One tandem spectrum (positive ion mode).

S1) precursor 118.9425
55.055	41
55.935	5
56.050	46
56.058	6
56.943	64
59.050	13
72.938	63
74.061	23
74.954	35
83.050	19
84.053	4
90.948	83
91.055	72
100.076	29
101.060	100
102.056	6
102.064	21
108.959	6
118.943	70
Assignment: Probably not a sample metabolite as such: iron adduct ion, FeCH3O3+. A better scan would help confirm this. RT 0.0 min.

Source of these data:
Source: Mus musculus
Mass spectrometer: Q-Exactive
Study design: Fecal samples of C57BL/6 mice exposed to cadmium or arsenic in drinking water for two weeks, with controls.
Sample metadata: method: nanoLC Q-Exactive positive DDA; medium: drinking water; time: 2 weeks exposure; material: feces; strain: C57BL/6
Project: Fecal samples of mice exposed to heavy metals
